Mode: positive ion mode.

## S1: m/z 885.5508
519.2398 <40>
547.2332 <999> <C33H31N4O4+>
579.2594 <171> <C34H35N4O5+>
606.2461 <214> <C35H34N4O6+•>
607.2541 <525> <C35H35N4O6+>
Call: [M+H]+ of C55H72N4O6; a weak lead is Pheophytin-b, C=Cc1c(C)c2cc3nc(c4c5[nH]c(cc6nc(cc1[nH]2)C(C=O)=C6CC)c(C)c5C(=O)C4C(=O)OC)C(CCC(=O)OCC=C(C)CCCC(C)CCCC(C)CCCC(C)C)C3C or something close to it. Class: Tetrapyrroles and derivatives. RT = 10.8 min.
Possible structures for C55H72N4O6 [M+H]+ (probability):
  Pheophytin-b, C=Cc1c(C)c2cc3nc(c4c5[nH]c(cc6nc(cc1[nH]2)C(C=O)=C6CC)c(C)c5C(=O)C4C(=O)OC)C(CCC(=O)OCC=C(C)CCCC(C)CCCC(C)CCCC(C)C)C3C 67%
  not listed 33%

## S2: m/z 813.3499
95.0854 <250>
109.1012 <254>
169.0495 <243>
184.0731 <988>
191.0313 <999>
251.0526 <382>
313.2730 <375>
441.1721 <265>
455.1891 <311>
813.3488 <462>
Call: Low-mass fragments fit 169.0495 C8H9O4+, 109.1012 C8H13+, 95.0854 C7H11+. RT = 11.0 min

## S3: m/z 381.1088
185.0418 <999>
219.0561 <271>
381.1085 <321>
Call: Losses from the precursor: C6H10O5 to 219.0561. Candidate ion formulas, none certain: C15H22N2NaO6S+ 0.15. RT = 5.3 min

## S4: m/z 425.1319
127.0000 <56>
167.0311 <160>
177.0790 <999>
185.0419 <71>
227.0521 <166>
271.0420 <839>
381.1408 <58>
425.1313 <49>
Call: Candidate ion formulas, none certain: C20H20F3N2O5+ 0.11. RT = 5.8 min

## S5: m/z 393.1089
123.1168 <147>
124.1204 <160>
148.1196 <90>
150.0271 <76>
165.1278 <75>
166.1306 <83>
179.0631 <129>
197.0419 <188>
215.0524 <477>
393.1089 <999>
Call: Low-mass fragments fit 123.1168 C9H15+. RT = 5.9 min

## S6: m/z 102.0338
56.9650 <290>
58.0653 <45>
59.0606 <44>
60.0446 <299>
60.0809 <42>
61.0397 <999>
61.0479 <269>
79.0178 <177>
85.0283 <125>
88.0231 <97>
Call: No annotation. RT = 9.2 min

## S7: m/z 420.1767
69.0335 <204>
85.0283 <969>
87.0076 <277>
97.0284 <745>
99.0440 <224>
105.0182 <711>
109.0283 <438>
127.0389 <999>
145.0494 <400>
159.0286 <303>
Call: Low-mass fragments fit 159.0286 C6H7O5+, 145.0494 C6H9O4+, 127.0389 C6H7O3+, 109.0283 C6H5O2+, 105.0182 C3H5O4+, 99.0440 C5H7O2+, 97.0284 C5H5O2+, 87.0076 C3H3O3+, 85.0283 C4H5O2+, 69.0335 C4H5O+. Candidate ion formulas, none certain: C20H26N3O7+ 0.13. RT = 6.0 min

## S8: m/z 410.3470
57.0701 <198> <C4H9+>
71.0855 <199> <C5H11+>
73.0647 <35>
85.1011 <194> <C6H13+>
89.0596 <999>
133.0858 <390>
151.0967 <37>
177.1122 <48>
239.1481 <38>
Call: [M+NH4]+ of C21H44O6; a weak lead is 2-[2-[2-[2-(2-undecoxyethoxy)ethoxy]ethoxy]ethoxy]ethanol, CCCCCCCCCCCOCCOCCOCCOCCOCCO or something close to it. Class: Organooxygen compounds. RT = 11.1 min.
Possible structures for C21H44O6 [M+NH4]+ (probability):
  2-[2-[2-[2-(2-undecoxyethoxy)ethoxy]ethoxy]ethoxy]ethanol, CCCCCCCCCCCOCCOCCOCCOCCOCCO 57%
  CC(C)CCCCCCCCOCCOCCOCCOCCOCCO 6%
  CCCCCCCC(C)CCOCCOCCOCCOCCOCCO 5%
  CCC(C)CCCCCCCOCCOCCOCCOCCOCCO 5%
  not listed 27%

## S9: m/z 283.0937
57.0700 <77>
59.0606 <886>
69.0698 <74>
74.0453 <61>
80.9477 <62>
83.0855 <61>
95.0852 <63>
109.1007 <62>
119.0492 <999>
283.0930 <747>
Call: Low-mass fragments fit 109.1007 C8H13+, 95.0852 C7H11+, 83.0855 C6H11+, 69.0698 C5H9+, 59.0606 C2H7N2+, 57.0700 C4H9+. Candidate ion formulas, none certain: C13H11N6O2+ 0.09. RT = 8.9 min

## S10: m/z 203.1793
93.0698 <465> <C7H9+>
95.0855 <405> <C7H11+>
107.0855 <340> <C8H11+ loss of C7H12>
109.1011 <412> <C8H13+ loss of C7H10>
121.1010 <438> <C9H13+ loss of C6H10>
133.1010 <370> <C10H13+ loss of C5H10>
146.0963 <320>
147.1167 <444> <C11H15+ loss of C4H8>
174.1275 <635>
203.1792 <999> <C15H23+ (precursor)>
Call: The ion is C15H23+. RT = 8.1 min

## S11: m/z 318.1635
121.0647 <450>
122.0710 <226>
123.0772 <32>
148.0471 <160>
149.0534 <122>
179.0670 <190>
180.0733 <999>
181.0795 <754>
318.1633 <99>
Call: Low-mass fragments fit 122.0710 C6H8N3+, 121.0647 C8H9O+. RT = 6.4 min

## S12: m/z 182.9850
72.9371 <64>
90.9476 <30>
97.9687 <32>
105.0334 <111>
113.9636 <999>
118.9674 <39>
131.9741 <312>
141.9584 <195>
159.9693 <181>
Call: Likely inorganic or metal-containing ion. RT = 7.4 min

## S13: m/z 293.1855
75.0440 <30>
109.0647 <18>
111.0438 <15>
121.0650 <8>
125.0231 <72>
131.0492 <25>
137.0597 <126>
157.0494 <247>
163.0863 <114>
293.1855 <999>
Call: Low-mass fragments fit 137.0597 C8H9O2+, 125.0231 C6H5O3+, 111.0438 C6H7O2+, 109.0647 C7H9O+, 75.0440 C3H7O2+. RT = 5.4 min

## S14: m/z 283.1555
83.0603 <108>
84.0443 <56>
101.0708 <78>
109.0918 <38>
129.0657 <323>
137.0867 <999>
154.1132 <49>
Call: Low-mass fragments fit 101.0708 C4H9N2O+, 84.0443 C4H6NO+, 83.0603 C4H7N2+. RT = 5.1 min

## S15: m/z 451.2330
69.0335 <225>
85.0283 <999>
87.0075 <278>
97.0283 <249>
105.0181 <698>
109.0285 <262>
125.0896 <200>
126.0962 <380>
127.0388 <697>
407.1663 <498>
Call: Low-mass fragments fit 127.0388 C6H7O3+, 109.0285 C6H5O2+, 105.0181 C3H5O4+, 97.0283 C5H5O2+, 87.0075 C3H3O3+, 85.0283 C4H5O2+, 69.0335 C4H5O+. Candidate ion formulas, none certain: C24H35O8+ 0.13. RT = 6.3 min

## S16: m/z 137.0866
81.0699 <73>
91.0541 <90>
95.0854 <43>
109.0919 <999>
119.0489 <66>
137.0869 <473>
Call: Losses from the precursor: CO to 109.0919. RT = 5.7 min

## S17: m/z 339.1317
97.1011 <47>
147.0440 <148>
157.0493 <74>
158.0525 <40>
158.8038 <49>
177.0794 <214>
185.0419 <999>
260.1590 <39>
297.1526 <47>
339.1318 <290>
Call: Losses from the precursor: C6H10O5 to 177.0794. Low-mass fragments fit 157.0493 C7H9O4+. RT = 5.4 min

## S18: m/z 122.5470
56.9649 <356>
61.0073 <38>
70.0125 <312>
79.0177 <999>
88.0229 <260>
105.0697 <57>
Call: Unknown. RT = 7.9 min

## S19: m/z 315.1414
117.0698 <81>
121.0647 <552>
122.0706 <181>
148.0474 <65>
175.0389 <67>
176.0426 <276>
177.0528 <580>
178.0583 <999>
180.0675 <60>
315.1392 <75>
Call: Low-mass fragments fit 121.0647 C8H9O+, 117.0698 C9H9+. RT = 7.7 min

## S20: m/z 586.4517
57.0701 <190> <C4H9+>
71.0855 <236> <C5H11+>
73.0648 <81> <C4H9O+>
85.1010 <205> <C6H13+>
87.0437 <67> <C4H7O2+>
89.0596 <999> <C4H9O2+>
117.0911 <35>
133.0858 <391> <C6H13O3+>
177.1124 <68> <C8H17O4+>
Call: [M+NH4]+ of C29H60O10; a weak lead is CCCCCCCCCCCOCCOCCOCCOCCOCCOCCOCCOCCOCCO or something close to it. Class: Organooxygen compounds. RT = 11.0 min.
Possible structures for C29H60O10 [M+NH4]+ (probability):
  CCCCCCCCCCCOCCOCCOCCOCCOCCOCCOCCOCCOCCO 53%
  not listed 47%

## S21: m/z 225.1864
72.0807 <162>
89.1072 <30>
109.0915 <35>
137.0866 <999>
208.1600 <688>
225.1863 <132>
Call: Losses from the precursor: NH3 to 208.1600. RT = 4.7 min

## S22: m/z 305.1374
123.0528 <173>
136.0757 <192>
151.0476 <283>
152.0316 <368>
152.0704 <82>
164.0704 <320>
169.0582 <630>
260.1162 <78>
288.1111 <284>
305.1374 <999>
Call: Losses from the precursor: NH3 to 288.1111, CH3NO to 260.1162. Low-mass fragments fit 152.0704 C8H10NO2+, 136.0757 C8H10NO+. RT = 5.1 min

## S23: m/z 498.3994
57.0701 <217> <C4H9+>
71.0855 <225> <C5H11+>
73.0648 <55> <C4H9O+>
85.1011 <217> <C6H13+>
89.0596 <999> <C4H9O2+>
97.1012 <31>
99.1168 <32>
117.0908 <34>
133.0858 <410> <C6H13O3+>
177.1118 <70> <C8H17O4+>
Call: [M+NH4]+ of C25H52O8; a weak lead is CCCCCCCCCCCOCCOCCOCCOCCOCCOCCOCCO or something close to it. Class: Organooxygen compounds. RT = 11.1 min.
Possible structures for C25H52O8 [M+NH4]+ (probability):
  CCCCCCCCCCCOCCOCCOCCOCCOCCOCCOCCO 69%
  not listed 31%

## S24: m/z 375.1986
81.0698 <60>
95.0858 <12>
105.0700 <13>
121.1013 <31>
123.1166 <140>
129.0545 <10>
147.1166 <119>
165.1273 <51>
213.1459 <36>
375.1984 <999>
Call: Losses from the precursor: C6H10O5 to 213.1459. Low-mass fragments fit 165.1273 C11H17O+, 147.1166 C11H15+, 129.0545 C6H9O3+, 123.1166 C9H15+, 121.1013 C9H13+, 105.0700 C8H9+, 95.0858 C7H11+, 81.0698 C6H9+. Candidate ion formulas, none certain: C22H31O3S+ 0.31. RT = 5.8 min

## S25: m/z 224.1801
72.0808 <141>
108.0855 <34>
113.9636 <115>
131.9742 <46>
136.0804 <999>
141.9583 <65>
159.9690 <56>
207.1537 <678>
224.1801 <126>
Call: Losses from the precursor: NH3 to 207.1537. RT = 4.5 min

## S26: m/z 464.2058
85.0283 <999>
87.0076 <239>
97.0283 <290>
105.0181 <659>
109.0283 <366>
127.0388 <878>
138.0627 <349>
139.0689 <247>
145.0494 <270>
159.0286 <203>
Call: Low-mass fragments fit 159.0286 C6H7O5+, 145.0494 C6H9O4+, 127.0388 C6H7O3+, 109.0283 C6H5O2+, 105.0181 C3H5O4+, 97.0283 C5H5O2+, 87.0076 C3H3O3+, 85.0283 C4H5O2+. RT = 6.3 min

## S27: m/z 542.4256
57.0701 <187> <C4H9+>
71.0855 <212> <C5H11+>
73.0647 <64> <C4H9O+>
85.1011 <202> <C6H13+>
87.0440 <47> <C4H7O2+>
89.0596 <999> <C4H9O2+>
117.0909 <41> <C6H13O2+>
133.0858 <376> <C6H13O3+>
177.1119 <69> <C8H17O4+>
Call: [M+NH4]+ of C27H56O9; a weak lead is CCCCCCCCCCCOCCOCCOCCOCCOCCOCCOCCOCCO or something close to it. Class: Organooxygen compounds. RT = 11.0 min.
Possible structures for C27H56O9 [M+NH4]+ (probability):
  CCCCCCCCCCCOCCOCCOCCOCCOCCOCCOCCOCCO 61%
  not listed 39%

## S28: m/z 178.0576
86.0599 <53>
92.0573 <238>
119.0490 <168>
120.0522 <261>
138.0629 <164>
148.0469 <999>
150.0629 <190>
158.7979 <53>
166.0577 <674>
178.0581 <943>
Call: Losses from the precursor: CO to 150.0629, CH2O to 148.0469, C3H2O3 to 92.0573. Low-mass fragments fit 86.0599 C4H8NO+. RT = 5.3 min

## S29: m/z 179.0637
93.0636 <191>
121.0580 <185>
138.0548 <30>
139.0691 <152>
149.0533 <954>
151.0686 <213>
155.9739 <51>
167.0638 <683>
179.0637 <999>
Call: Losses from the precursor: CO to 151.0686, CH2O to 149.0533, C3H2O3 to 93.0636. RT = 4.5 min

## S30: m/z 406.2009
88.0755 <431> <C4H10NO+>
107.0490 <215> <C7H7O+>
121.0648 <205> <C8H9O+>
123.1073 <553>
181.0857 <167> <C10H13O3+>
197.0967 <120> <C14H13O+>
208.0976 <73>
213.0907 <999> <C14H13O2+>
225.0907 <834> <C15H13O2+>
319.1327 <270> <C21H19O3+ loss of C4H9NO>
Call: C25H28NO4+; most likely C25H27NO4 as [M+H]+. No structure assigned. RT = 5.9 min

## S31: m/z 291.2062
105.0336 <101> <C7H5O+>
109.1010 <311> <C8H13+>
110.1044 <135>
111.1078 <72>
119.0602 <78> <C7H7N2+>
122.0598 <112> <C7H8NO+>
147.0915 <119> <C9H11N2+>
148.0752 <78> <C9H10NO+>
165.1019 <127> <C9H13N2O+>
291.2061 <999> <C17H27N2O2+ (precursor)>
Call: C17H27N2O2+; most likely C17H26N2O2 as [M+H]+. No structure assigned. RT = 6.2 min

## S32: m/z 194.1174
58.0653 <158> <C3H8N+>
107.0489 <33> <C7H7O+ loss of C4H9NO>
120.0806 <82> <C8H10N+ loss of C3H6O2>
135.0438 <479> <C8H7O2+ loss of C3H9N>
194.1173 <999> <C11H16NO2+ (precursor)>
Call: [M]+ of C11H16NO2; a weak lead is (4-carboxyphenyl)methyl-trimethylazanium, C[N+](C)(C)Cc1ccc(C(=O)O)cc1 or something close to it. RT = 7.1 min.
Possible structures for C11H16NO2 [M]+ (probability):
  (4-carboxyphenyl)methyl-trimethylazanium, C[N+](C)(C)Cc1ccc(C(=O)O)cc1 35%
  (3-carboxyphenyl)methyl-trimethylazanium, C[N+](C)(C)Cc1cccc(C(=O)O)c1 6%
  not listed 59%

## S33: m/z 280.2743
74.0964 <375> <C4H12N+>
83.0854 <23> <C6H11+>
99.0917 <38> <C5H11N2+>
125.1072 <310> <C7H13N2+>
207.1853 <65> <C13H23N2+ loss of C4H11N>
220.0963 <51>
262.1439 <38>
280.2743 <999> <C17H34N3+ (precursor)>
Call: C17H34N3+; most likely C17H33N3 as [M+H]+. No structure assigned. Class: Organonitrogen compounds. RT = 8.5 min.
Possible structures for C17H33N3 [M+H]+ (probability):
  2,3-dicyclohexyl-1,1-diethylguanidine, CCN(CC)C(=NC1CCCCC1)NC1CCCCC1 34%
  not listed 66%

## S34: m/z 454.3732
57.0701 <187> <C4H9+>
71.0855 <204> <C5H11+>
73.0649 <53> <C4H9O+>
85.1011 <207> <C6H13+>
89.0596 <999> <C4H9O2+>
133.0858 <374> <C6H13O3+>
177.1118 <61> <C8H17O4+>
Call: [M+NH4]+ of C23H48O7; a weak lead is CCCCCCCCCCCOCCOCCOCCOCCOCCOCCO or something close to it. Class: Organooxygen compounds. RT = 11.1 min.
Possible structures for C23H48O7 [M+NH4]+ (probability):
  CCCCCCCCCCCOCCOCCOCCOCCOCCOCCO 66%
  not listed 34%

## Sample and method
Species: Nicotiana benthamiana
Instrument: Q Exactive
Sample: genotype: transient expression of PmSPS1, KOMT1 and CYP719A26; treatment: fed cinnamic acid-d6
Study: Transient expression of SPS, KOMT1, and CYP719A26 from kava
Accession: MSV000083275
